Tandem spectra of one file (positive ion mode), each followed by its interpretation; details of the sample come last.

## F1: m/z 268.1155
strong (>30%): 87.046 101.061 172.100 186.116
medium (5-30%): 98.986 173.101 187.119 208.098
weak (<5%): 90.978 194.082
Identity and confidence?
Ion formula C11H19NNaO5+; adduct and structure open. This ion alone may not settle the call. Some main peaks are unassigned, so the spectrum may be mixed. RT = 7.7 min

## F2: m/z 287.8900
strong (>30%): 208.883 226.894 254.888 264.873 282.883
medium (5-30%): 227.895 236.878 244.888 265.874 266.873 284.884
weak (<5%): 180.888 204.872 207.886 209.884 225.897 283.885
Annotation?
Reads as inorganic or metal-containing ion. Confidence 0.80. RT = 7.8 min

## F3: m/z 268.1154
strong (>30%): 87.045 [C4H7O2+ (loss of C7H12NNaO3)] 101.060 [C5H9O2+ (loss of C6H10NNaO3)] 172.097 [C8H14NO3+ (loss of C3H5NaO2)] 186.112 [C9H16NO3+ (loss of C2H3NaO2)]
medium (5-30%): 98.986 173.103 187.116
weak (<5%): 194.081 [C10H12NO3+ (loss of CH7NaO2)] 208.095
Which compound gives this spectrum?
Likely formula C11H19NO5 ([M+Na]+, ion C11H19NNaO5+). This ion alone may not settle the call. Confidence 0.81. RT = 7.5 min

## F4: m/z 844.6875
strong (>30%): 262.253 [C18H32N+] 280.263 [C18H34NO+] 664.623 [C42H82NO4+ (loss of C6H12O6)] 665.627 [C46H81O2+ (loss of C2H13NO8)]
medium (5-30%): 81.071 [C6H9+] 95.086 [C7H11+] 97.103 109.103 119.087 121.103 133.103 135.119 245.230 263.239 263.261 281.267 298.274 [C18H36NO2+] 646.614 [C42H80NO3+ (loss of C6H14O7)] 647.629 666.644 [C42H84NO4+ (loss of C6H10O6)] 682.635 [C42H84NO5+ (loss of C6H10O5)] 683.636
Which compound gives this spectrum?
Tentatively the lipid HexCer 42:1;O4 (C48H93NO10, [M+H]+). Confidence 0.61. RT = 7.6 min

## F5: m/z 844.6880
strong (>30%): 262.253 [C18H32N+] 280.264 [C18H34NO+] 664.624 [C42H82NO4+ (loss of C6H12O6)] 665.627 [C46H81O2+ (loss of C2H13NO8)]
medium (5-30%): 81.071 83.087 93.071 [C7H9+] 95.087 97.103 107.086 [C8H11+] 109.102 [C8H13+] 119.086 [C9H11+] 121.102 [C9H13+] 133.101 [C10H13+] 263.261 281.267 298.274 [C18H36NO2+] 646.611 647.615 [C46H79O+ (loss of C2H15NO9)] 666.631 682.634 [C42H84NO5+ (loss of C6H10O5)] 683.638 [C46H83O3+ (loss of C2H11NO7)]
Which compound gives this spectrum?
Tentatively the lipid HexCer 42:1;O4 (C48H93NO10, [M+H]+). Confidence 0.61. RT = 7.5 min

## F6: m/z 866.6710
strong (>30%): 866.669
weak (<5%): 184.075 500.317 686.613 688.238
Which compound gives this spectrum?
Best ion formula, uncertain: C48H93NNaO10+. A better scan would help confirm this. RT = 7.5 min

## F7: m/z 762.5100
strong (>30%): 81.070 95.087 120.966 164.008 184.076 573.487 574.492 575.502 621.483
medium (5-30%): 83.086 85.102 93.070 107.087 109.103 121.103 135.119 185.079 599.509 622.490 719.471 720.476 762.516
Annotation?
Small ions: 93.070 C7H9+, 83.086 C6H11+, 81.070 C6H9+. RT = 7.7 min

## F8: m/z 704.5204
strong (>30%): 575.502 [C37H67O4+ (loss of CH8NO4P)] 576.506
medium (5-30%): 81.071 [C6H9+] 83.087 85.103 93.071 [C7H9+] 95.086 [C7H11+] 97.102 [C7H13+] 109.102 [C8H13+] 123.119 137.134 169.026 [C4H10O5P+] 574.503 577.511
weak (<5%): 79.055 121.102 313.277
What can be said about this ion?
Likely formula C38H71O8P ([M+NH4]+, ion C38H75NO8P+). Class: Glycerophospholipids. Confidence 0.96. RT = 7.5 min.
Candidates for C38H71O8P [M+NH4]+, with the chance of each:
  30% CCCCCC=CCC=CCCCCCCCC(=O)OC(COC(=O)CCCCCCCCCCCCCCC)COP(=O)(O)OC
  4% CCCCCC=CCC=CCCCCCCCC(=O)OCC(COP(=O)(O)OC)OC(=O)CCCCCCCCCCCCCCC (in silico)
  66% other

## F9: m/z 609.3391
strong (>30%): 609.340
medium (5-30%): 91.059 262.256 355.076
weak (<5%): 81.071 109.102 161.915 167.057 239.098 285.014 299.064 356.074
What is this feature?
Reads as siloxane background ion. A better scan would help confirm this. Confidence 0.93. RT = 7.7 min

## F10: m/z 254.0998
strong (>30%): 87.045 [C4H7O2+ (loss of C6H10NNaO3)] 172.097 [C8H14NO3+ (loss of C2H3NaO2)]
medium (5-30%): 101.060 [C5H9O2+ (loss of C5H8NNaO3)] 173.100 186.112 [C9H16NO3+ (loss of CHNaO2)] 194.079 [C8H13NNaO3+ (loss of C2H4O2)] 254.100 [precursor]
Best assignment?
Tentatively 2-[acetyl(2-acetyloxyethyl)amino]ethyl acetate, CC(=O)OCCN(CCOC(C)=O)C(C)=O (C10H17NO5, [M+Na]+). Class: Carboxylic acids and derivatives. Confidence 0.65. RT = 7.6 min.
Candidates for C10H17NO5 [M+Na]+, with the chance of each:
  65% 2-[acetyl(2-acetyloxyethyl)amino]ethyl acetate, CC(=O)OCCN(CCOC(C)=O)C(C)=O
  35% other

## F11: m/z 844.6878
strong (>30%): 146.982 262.253 [C18H32N+] 280.263 [C18H34NO+] 664.623 [C42H82NO4+ (loss of C6H12O6)] 665.627 [C46H81O2+ (loss of C2H13NO8)] 778.536
medium (5-30%): 81.071 [C6H9+] 86.097 [C5H12N+] 95.087 109.103 121.103 184.073 [C9H12O4+•] 263.260 281.271 298.274 [C18H36NO2+] 595.468 646.612 [C42H80NO3+ (loss of C6H14O7)] 647.628 666.643 [C42H84NO4+ (loss of C6H10O6)] 682.636 [C42H84NO5+ (loss of C6H10O5)] 683.637 [C46H83O3+ (loss of C2H11NO7)] 719.473
Which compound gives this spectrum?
Tentatively the lipid HexCer 42:1;O4 (C48H93NO10, [M+H]+). Confidence 0.59. RT = 7.7 min

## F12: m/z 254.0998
strong (>30%): 87.045 [C4H7O2+ (loss of C6H10NNaO3)] 172.097 [C8H14NO3+ (loss of C2H3NaO2)]
medium (5-30%): 101.060 [C5H9O2+ (loss of C5H8NNaO3)] 173.100 186.113 [C9H16NO3+ (loss of CHNaO2)] 194.079 [C8H13NNaO3+ (loss of C2H4O2)] 254.100 [precursor]
Annotation?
Tentatively 2-[acetyl(2-acetyloxyethyl)amino]ethyl acetate, CC(=O)OCCN(CCOC(C)=O)C(C)=O (C10H17NO5, [M+Na]+). Class: Carboxylic acids and derivatives. Confidence 0.65. RT = 7.5 min.
Candidates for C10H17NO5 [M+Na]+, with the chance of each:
  65% 2-[acetyl(2-acetyloxyethyl)amino]ethyl acetate, CC(=O)OCCN(CCOC(C)=O)C(C)=O
  35% other

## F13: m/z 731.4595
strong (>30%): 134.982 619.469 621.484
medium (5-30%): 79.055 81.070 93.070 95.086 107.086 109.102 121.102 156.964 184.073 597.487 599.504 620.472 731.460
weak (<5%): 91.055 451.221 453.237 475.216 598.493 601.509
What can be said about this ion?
Small ions: 121.102 C9H13+, 109.102 C8H13+, 107.086 C8H11+, 95.086 C7H11+, 93.070 C7H9+, 81.070 C6H9+, 79.055 C6H7+. RT = 7.7 min

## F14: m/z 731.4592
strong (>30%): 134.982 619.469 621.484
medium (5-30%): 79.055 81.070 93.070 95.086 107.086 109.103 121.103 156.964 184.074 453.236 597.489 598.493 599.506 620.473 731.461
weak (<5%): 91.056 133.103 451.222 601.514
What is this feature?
Small ions: 107.086 C8H11+, 95.086 C7H11+, 93.070 C7H9+, 81.070 C6H9+, 79.055 C6H7+. RT = 7.6 min

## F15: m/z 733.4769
strong (>30%): 134.982 [CH5NaO4P+] 621.484 622.488 733.475 [precursor]
medium (5-30%): 81.071 [C6H9+] 93.070 [C7H9+] 95.086 [C7H11+] 109.102 [C8H13+] 453.237 [C22H39NaO6P+] 599.502 [C37H68NaO4+ (loss of C3H3O4P)] 600.506 620.474 623.493
weak (<5%): 79.056 83.087 107.087 121.102 [C9H13+] 133.103
What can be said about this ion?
[M+Na]+ of C40H71O8P; a weak lead is CCCCCC=CCC=CCCCCCCCC(=O)OCC(COP(=O)(O)OC)OC(=O)CCCCCCCC=CCC=CCCCCC or something close to it. Confidence 0.61. RT = 7.7 min.
Candidates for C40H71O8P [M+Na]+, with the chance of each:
  61% CCCCCC=CCC=CCCCCCCCC(=O)OCC(COP(=O)(O)OC)OC(=O)CCCCCCCC=CCC=CCCCCC
  4% CCC=CCC=CCC=CCCCCCCCCCC(=O)OC(COC(=O)CCCCCCCC=CCCCCCC)COP(=O)(O)OC
  35% other

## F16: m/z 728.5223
strong (>30%): 81.070 [C6H9+] 95.086 [C7H11+] 184.073 [C5H15NO4P+] 599.502 [C39H67O4+ (loss of CH8NO4P)] 600.506
medium (5-30%): 79.055 [C6H7+] 83.086 [C6H11+] 91.056 93.070 [C7H9+] 107.086 [C8H11+] 109.102 [C8H13+] 119.087 121.101 [C9H13+] 123.117 [C9H15+] 133.103 134.984 [C3H4O4P+] 135.119 169.026 [C4H10O5P+] 263.237 [C18H31O+] 598.490 601.513 617.453 [C34H66O7P+ (loss of C6H9NO)]
Best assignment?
Best ion formula, uncertain: C40H75NO8P+. A better scan would help confirm this. Confidence 0.77. RT = 7.7 min

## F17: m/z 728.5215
strong (>30%): 81.070 [C6H9+] 95.086 [C7H11+] 599.503 [C39H67O4+ (loss of CH8NO4P)] 600.506
medium (5-30%): 79.055 [C6H7+] 83.086 [C6H11+] 91.055 [C7H7+] 93.070 [C7H9+] 97.102 [C7H13+] 107.086 [C8H11+] 109.102 [C8H13+] 121.101 [C9H13+] 123.117 [C9H15+] 133.101 [C10H13+] 134.982 135.117 [C10H15+] 169.026 [C4H10O5P+] 184.073 [C5H15NO4P+] 263.236 [C18H31O+] 598.489 601.511 617.454 [C34H66O7P+ (loss of C6H9NO)]
Best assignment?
Best ion formula, uncertain: C40H75NO8P+. Confidence 0.79. RT = 7.6 min.
Candidates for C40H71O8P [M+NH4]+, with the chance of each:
  13% CCCCCC=CCC=CCCCCCCCC(=O)OCC(COP(=O)(O)OC)OC(=O)CCCCCCCC=CCC=CCCCCC
  87% other

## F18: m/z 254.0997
strong (>30%): 87.045 [C4H7O2+ (loss of C6H10NNaO3)] 172.097 [C8H14NO3+ (loss of C2H3NaO2)]
medium (5-30%): 173.100 186.112 [C9H16NO3+ (loss of CHNaO2)] 194.079 [C8H13NNaO3+ (loss of C2H4O2)] 254.100 [precursor]
weak (<5%): 101.060 [C5H9O2+ (loss of C5H8NNaO3)]
What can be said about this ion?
Tentatively 2-[acetyl(2-acetyloxyethyl)amino]ethyl acetate, CC(=O)OCCN(CCOC(C)=O)C(C)=O (C10H17NO5, [M+Na]+). Class: Carboxylic acids and derivatives. Confidence 0.65. RT = 7.7 min.
Candidates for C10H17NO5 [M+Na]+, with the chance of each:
  65% 2-[acetyl(2-acetyloxyethyl)amino]ethyl acetate, CC(=O)OCCN(CCOC(C)=O)C(C)=O
  35% other

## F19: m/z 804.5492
strong (>30%): 86.097 [C5H12N+] 146.982 [C2H5NaO4P+] 621.485
medium (5-30%): 81.070 [C6H9+] 95.086 [C7H11+] 599.501 [C37H68NaO4+] 622.488 745.476 [C41H71NaO8P+ (loss of C3H9N)] 746.478 [C40H70NNaO8P+ (loss of C4H10)] 804.553 [precursor]
weak (<5%): 93.071 107.087 109.103 465.247 600.520 620.486 623.503
Annotation?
Tentatively the lipid PC 36:4 (C44H80NO8P, [M+Na]+). Confidence 0.59. RT = 7.6 min

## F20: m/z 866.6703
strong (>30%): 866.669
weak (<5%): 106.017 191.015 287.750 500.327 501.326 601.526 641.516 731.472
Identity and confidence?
Best ion formula, uncertain: C48H93NNaO10+. A better scan would help confirm this. RT = 7.6 min

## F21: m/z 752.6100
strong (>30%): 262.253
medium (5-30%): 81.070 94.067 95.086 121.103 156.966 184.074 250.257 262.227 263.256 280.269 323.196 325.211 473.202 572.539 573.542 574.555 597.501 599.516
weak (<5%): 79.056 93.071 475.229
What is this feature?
Small ions: 95.086 C7H11+, 81.070 C6H9+. RT = 7.6 min

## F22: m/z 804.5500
strong (>30%): 86.097 [C5H12N+] 146.982 [C2H5NaO4P+] 621.485 804.560 [precursor]
medium (5-30%): 81.071 [C6H9+] 95.086 [C7H11+] 184.076 [C12H10NO+] 599.504 620.473 622.489 745.476 [C41H71NaO8P+ (loss of C3H9N)] 746.483
weak (<5%): 79.055 93.071 109.103 465.242
What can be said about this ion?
Tentatively the lipid PC 36:4 (C44H80NO8P, [M+Na]+). Confidence 0.60. RT = 7.5 min

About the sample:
Organism: Zea mays
MS platform: Q-Exactive
Health: healthy
Method: Q-Exactive LC-MS/MS
Dataset: 3D-Maize I
